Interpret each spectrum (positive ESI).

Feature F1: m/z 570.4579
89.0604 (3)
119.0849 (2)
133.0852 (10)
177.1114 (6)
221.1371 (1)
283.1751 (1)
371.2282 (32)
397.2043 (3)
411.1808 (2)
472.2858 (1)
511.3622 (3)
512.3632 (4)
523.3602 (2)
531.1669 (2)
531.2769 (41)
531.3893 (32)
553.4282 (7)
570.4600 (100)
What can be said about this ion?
Ion C29H64NO9+, likely [M+NH4]+ of C29H60O9; structure open. Elutes at 2.0 min.

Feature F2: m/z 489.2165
147.0197 (17) C5H8O3P+
147.1145 (2)
165.0297 (7)
175.0143 (4) C6H8O4P+
241.0639 (4)
244.9954 (2)
321.0289 (38) C11H15O7P2+
377.0925 (100) C15H23O7P2+
403.3538 (3)
413.3416 (2)
421.3251 (4)
433.1548 (81) C19H31O7P2+ (C4H8 lost)
449.3371 (3)
449.3640 (4)
489.2166 (64) C23H39O7P2+ (precursor)
Which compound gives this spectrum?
Best ion formula, uncertain: C23H39O7P2+. This ion alone may not settle the call. (p = 0.53). Elutes at 2.1 min.

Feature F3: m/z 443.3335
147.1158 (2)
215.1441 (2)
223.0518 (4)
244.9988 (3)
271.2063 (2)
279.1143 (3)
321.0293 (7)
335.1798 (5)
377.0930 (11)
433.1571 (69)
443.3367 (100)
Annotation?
Best ion formula, uncertain: C23H48NaO6+. This ion alone may not settle the call. Elutes at 2.1 min.

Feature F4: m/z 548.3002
119.0858 (37) C9H11+
133.0652 (13) C9H9O+
235.1485 (4) C18H19+
243.1023 (3)
263.1288 (20) C15H19O4+
307.1187 (8) C16H19O6+
397.2035 (20) C27H27NO2+•
411.1824 (11)
433.1577 (3)
443.3388 (6)
509.3844 (4)
531.2765 (100) C33H39O6+ (NH3 lost)
548.3007 (32) C33H42NO6+ (precursor)
Identity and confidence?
Best ion formula, uncertain: C33H42NO6+. (p = 0.90). Elutes at 2.1 min.

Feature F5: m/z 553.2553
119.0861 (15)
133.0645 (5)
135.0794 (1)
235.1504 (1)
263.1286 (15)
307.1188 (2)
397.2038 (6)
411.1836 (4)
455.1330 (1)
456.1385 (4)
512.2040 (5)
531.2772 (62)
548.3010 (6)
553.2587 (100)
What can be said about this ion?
Best ion formula, uncertain: C33H38NaO6+. This ion alone may not settle the call. Elutes at 2.1 min.

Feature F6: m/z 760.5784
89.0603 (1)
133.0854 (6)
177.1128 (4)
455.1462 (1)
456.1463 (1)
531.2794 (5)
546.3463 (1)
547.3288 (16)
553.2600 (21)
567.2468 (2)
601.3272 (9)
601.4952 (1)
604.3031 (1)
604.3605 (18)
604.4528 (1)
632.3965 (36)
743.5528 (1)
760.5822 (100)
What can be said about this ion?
Best ion formula, uncertain: C38H82NO13+. This spectrum alone may not be enough to confirm it. Elutes at 2.1 min.

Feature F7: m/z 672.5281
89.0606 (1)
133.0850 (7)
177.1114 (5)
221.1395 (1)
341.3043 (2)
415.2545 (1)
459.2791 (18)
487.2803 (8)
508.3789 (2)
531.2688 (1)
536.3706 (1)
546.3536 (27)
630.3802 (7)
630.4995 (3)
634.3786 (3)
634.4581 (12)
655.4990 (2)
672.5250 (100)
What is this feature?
Ion C34H74NO11+, likely [M+NH4]+ of C34H70O11; structure open. Elutes at 2.2 min.

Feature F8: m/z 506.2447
147.0204 (8) C5H8O3P+
165.0304 (3)
217.0975 (3)
235.1090 (4) C10H20O4P+
281.0681 (3)
321.0288 (26) C11H15O7P2+
377.0926 (84) C15H23O7P2+
377.3253 (4)
394.3556 (3)
428.3734 (22)
433.1543 (53) C19H31O7P2+ (C4H11N lost)
464.3144 (7)
487.2346 (15)
487.3582 (12)
489.2167 (100) C23H39O7P2+ (NH3 lost)
506.2425 (24) C23H42NO7P2+ (precursor)
Annotation?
Ion C23H42NO7P2+, likely [M+NH4]+ of C23H38O7P2; structure open. (p = 0.79). Elutes at 2.2 min.
Candidates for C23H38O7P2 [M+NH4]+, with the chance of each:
  CC(C)(C)c1cc(C(C)(C)C)c(OP2OCC3(CO2)COP(=O)(O)OC3)c(C(C)(C)C)c1 (in silico) (0.18)
  not listed (0.82)

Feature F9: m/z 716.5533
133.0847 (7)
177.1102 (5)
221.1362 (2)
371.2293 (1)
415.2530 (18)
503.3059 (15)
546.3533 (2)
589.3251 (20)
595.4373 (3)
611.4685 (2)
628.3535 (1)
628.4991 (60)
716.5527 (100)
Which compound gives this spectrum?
Best ion formula, uncertain: C36H78NO12+. This spectrum alone may not be enough to confirm it. Elutes at 2.2 min.

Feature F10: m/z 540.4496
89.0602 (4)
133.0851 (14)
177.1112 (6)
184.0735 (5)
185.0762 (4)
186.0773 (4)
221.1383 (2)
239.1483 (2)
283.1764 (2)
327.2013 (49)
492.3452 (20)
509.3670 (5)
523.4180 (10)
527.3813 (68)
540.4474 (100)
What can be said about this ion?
Ion C28H62NO8+, likely [M+NH4]+ of C28H58O8; structure open. Elutes at 2.3 min.

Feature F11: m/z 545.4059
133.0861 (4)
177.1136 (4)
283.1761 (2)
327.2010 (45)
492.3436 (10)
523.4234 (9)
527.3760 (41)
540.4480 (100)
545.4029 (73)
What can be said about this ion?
Best ion formula, uncertain: C28H58NaO8+. This ion alone may not settle the call. Some main peaks are unassigned, so the spectrum may be mixed. Elutes at 2.3 min.

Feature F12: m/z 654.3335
337.0248 (4)
393.0880 (5)
469.1196 (3)
525.1824 (18) C25H35O8P2+
581.2443 (58) C29H43O8P2+ (C4H11N lost)
637.3069 (100) C33H51O8P2+ (NH3 lost)
654.3340 (28) C33H54NO8P2+ (precursor)
Best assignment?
[M+NH4]+ of C33H50O8P2; best candidate, uncertain: CC(C)(C)c1ccc(OP2(=O)OCC3(CO2)COP(=O)(Oc2ccc(C(C)(C)C)cc2C(C)(C)C)OC3)c(C(C)(C)C)c1. (p = 0.63). Elutes at 2.5 min.
Candidates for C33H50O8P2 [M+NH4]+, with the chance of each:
  CC(C)(C)c1ccc(OP2(=O)OCC3(CO2)COP(=O)(Oc2ccc(C(C)(C)C)cc2C(C)(C)C)OC3)c(C(C)(C)C)c1 (0.63)
  not listed (0.37)

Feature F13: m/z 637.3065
337.0241 (7)
393.0867 (8) C15H23O8P2+
469.1177 (5) C21H27O8P2+
525.1804 (23) C25H35O8P2+
581.2432 (63) C29H43O8P2+ (C4H8 lost)
617.4774 (7)
635.2745 (1)
637.3058 (100) C33H51O8P2+ (precursor)
Best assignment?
Best ion formula, uncertain: C33H51O8P2+. This ion alone may not settle the call. (p = 0.76). Elutes at 2.5 min.

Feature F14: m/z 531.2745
119.0856 (54) C9H11+
133.0644 (12) C9H9O+
135.0802 (1)
235.1481 (3) C18H19+
239.1500 (4) C10H23O6+
243.1020 (2)
263.1277 (9) C15H19O4+
307.1163 (5) C16H19O6+
391.3422 (1)
397.2017 (11) C24H29O5+
411.1830 (8)
413.3254 (7)
435.3691 (4)
452.3964 (8)
457.3527 (33)
531.2767 (100) C33H39O6+ (precursor)
What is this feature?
Best ion formula, uncertain: C33H39O6+. This ion alone may not settle the call. (p = 0.67). Elutes at 2.6 min.

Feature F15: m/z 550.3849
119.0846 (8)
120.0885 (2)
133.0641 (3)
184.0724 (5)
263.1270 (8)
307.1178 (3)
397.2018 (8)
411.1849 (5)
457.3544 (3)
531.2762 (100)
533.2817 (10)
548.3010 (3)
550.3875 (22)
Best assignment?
Best ion formula, uncertain: C28H57NO7P+. Some main peaks are unassigned, so the spectrum may be mixed. Elutes at 2.6 min.

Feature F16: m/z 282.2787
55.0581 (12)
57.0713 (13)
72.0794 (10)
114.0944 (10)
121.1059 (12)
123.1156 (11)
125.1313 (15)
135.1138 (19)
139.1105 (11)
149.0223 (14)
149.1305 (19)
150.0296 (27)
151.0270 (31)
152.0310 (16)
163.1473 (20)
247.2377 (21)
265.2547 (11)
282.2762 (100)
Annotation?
Fragments with one fitting formula: 125.1313 C9H17+. Formula: undetermined. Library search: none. Elutes at 2.7 min.

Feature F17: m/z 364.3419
89.0601 (11)
133.0850 (6)
151.0960 (100) C6H15O4+
282.2801 (6) C18H36NO+ (C2H10O3 lost)
347.3159 (19) C20H43O4+ (NH3 lost)
364.3416 (15) C20H46NO4+ (precursor)
Best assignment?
[M+NH4]+ of C20H42O4; a weak lead is 2-[2-(2-tetradecoxyethoxy)ethoxy]ethanol, CCCCCCCCCCCCCCOCCOCCOCCO or something close to it. Class: Organooxygen compounds. (p = 0.57). Elutes at 2.7 min.
Candidates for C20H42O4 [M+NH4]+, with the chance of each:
  2-[2-(2-tetradecoxyethoxy)ethoxy]ethanol, CCCCCCCCCCCCCCOCCOCCOCCO (0.57)
  not listed (0.43)

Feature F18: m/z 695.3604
59.0630 (10)
337.0261 (2)
393.0891 (2) C18H21NO5P2+•
469.1212 (2)
525.1827 (7) C25H35O8P2+
580.5356 (1)
581.2462 (13) C32H41NO5P2+•
637.3098 (8)
693.1442 (1)
695.3597 (100) C35H57N2O8P2+ (precursor)
What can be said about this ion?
Best ion formula, uncertain: C35H57N2O8P2+. This ion alone may not settle the call. (p = 0.75). Elutes at 2.7 min.

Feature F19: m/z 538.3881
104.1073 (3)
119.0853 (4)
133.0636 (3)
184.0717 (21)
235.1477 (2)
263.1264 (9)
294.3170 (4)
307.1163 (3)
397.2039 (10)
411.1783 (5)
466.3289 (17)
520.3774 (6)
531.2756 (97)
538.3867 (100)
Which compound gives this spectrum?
The ion is C27H57NO7P+. Elutes at 2.8 min.

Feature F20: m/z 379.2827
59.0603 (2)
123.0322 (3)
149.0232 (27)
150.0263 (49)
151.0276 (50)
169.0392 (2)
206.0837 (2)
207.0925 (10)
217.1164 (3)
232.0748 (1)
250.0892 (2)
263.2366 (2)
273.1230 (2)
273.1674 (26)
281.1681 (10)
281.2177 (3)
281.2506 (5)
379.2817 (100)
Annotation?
Best ion formula, uncertain: C21H40NaO4+. This ion alone may not settle the call. Elutes at 2.9 min.

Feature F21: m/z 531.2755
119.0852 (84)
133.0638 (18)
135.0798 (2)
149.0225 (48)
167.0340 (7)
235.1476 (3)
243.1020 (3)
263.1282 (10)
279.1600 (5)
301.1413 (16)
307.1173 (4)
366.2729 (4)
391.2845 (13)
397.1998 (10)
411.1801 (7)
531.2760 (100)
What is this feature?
Fragments with one fitting formula: 119.0852 C9H11+. Tentative formulas, best first: C29H40KN4O3+ (score 0.40, explains 100%). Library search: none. Elutes at 3.0 min.

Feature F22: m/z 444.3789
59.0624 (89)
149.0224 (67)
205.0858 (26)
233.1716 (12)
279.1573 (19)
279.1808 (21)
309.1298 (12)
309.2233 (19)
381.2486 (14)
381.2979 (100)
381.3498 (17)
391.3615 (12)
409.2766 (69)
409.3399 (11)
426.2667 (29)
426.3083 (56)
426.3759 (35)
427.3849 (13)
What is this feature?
Mass differences fit H2O + NH3 to 409.3399. Formula: undetermined. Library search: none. Elutes at 3.1 min.

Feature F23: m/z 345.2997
57.0723 (12)
71.0868 (7)
95.0871 (6)
123.1164 (4) C9H15+
149.0241 (18)
150.0272 (18)
206.0878 (6)
238.1590 (5)
253.2542 (18)
271.2670 (7)
297.1711 (5)
297.2309 (6)
327.0139 (7)
327.0815 (23)
327.1849 (5)
327.2909 (100) C20H39O3+ (H2O lost)
328.0849 (8)
345.3021 (19) C20H41O4+ (precursor)
Best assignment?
Tentatively the lipid MG 17:0 (C20H40O4, [M+H]+). (p = 0.58). Elutes at 3.1 min.

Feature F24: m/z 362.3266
57.0723 (4)
71.0871 (4)
85.1024 (2)
95.0851 (3)
123.1164 (2)
235.2421 (2)
253.2533 (28) C17H33O+
271.2653 (5)
327.0790 (2)
327.2906 (100) C20H39O3+ (H2O + NH3 lost)
345.3015 (55) C20H41O4+ (NH3 lost)
362.3264 (8) C20H44NO4+ (precursor)
Which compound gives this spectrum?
Likely the lipid MG 17:0 (C20H40O4, [M+NH4]+). (p = 0.83). Elutes at 3.1 min.

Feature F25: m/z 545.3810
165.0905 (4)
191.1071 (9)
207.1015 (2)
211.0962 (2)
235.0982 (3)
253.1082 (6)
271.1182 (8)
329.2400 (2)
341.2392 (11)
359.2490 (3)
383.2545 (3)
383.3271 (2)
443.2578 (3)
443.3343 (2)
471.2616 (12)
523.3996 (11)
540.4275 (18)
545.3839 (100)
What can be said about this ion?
Best ion formula, uncertain: C31H54NaO6+. Elutes at 3.2 min.

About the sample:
Method: QTOF positive mode
Run type: pooled QC
Data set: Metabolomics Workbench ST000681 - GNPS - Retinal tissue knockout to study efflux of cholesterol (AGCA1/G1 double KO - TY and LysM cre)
Keywords: Metabolomics Workbench, ST000681, MS analysis
